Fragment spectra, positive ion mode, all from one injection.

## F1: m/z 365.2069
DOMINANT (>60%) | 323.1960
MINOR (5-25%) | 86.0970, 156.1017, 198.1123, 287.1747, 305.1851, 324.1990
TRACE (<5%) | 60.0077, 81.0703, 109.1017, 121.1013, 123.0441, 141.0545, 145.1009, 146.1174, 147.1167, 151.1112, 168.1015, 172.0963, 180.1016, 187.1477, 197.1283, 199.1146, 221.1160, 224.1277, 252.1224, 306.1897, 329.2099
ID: Peaks explained: 198.1123 C10H16NO3+, 172.0963 C8H14NO3+, 156.1017 C8H14NO2+, 86.0970 C5H12N+. Ion formula probably C19H29N2O5+. RT 242 s.

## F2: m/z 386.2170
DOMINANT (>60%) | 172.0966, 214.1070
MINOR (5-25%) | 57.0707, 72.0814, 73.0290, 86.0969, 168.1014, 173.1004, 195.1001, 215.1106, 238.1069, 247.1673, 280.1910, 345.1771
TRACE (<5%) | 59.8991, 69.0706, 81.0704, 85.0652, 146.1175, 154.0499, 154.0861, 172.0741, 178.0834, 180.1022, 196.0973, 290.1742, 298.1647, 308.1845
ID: Assigned ions: 214.1070 C10H16NO4+, 172.0966 C8H14NO3+. Likely formula C19H31NO7 ([M+H]+, ion C19H32NO7+). Confidence 0.75. RT 240 s.

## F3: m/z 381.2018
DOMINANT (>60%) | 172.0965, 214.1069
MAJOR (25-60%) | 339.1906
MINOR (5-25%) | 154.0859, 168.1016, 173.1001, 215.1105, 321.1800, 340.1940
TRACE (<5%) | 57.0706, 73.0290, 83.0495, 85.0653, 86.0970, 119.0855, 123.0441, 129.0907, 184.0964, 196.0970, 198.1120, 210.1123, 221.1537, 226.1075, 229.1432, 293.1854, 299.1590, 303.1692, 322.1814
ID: Fragments: 214.1069 C10H16NO4+, 172.0965 C8H14NO3+, 168.1016 C9H14NO2+, 154.0859 C8H12NO2+. Ion formula probably C19H29N2O6+. Confidence 0.74. RT 243 s.

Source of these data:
Organisms in the study include: Alternaria sp. CIGOM4, Penicillium echinulatum CONTIG4, Biatriospora sp. CIGOM2, Penicillium sp. CIGOM10
MS platform: Q Exactive Plus
Study design: Fungal strains from deep-sea sediments of the Gulf of Mexico were grown on rice medium under different temperature and light conditions (OSMAC) to explore chemical diversity and antimicrobial potential. Extracts were profiled by LC-MS/MS and molecular networking.
Extract: methanol-chloroform 1:1, defatted with hexane
Material: fungal solid rice culture extract
Title: SELECTED DEEP SEA SEDIMENT FUNGI CIGOM 20211012
Keywords: marine fungi, deep-sea sediments, metabolomics
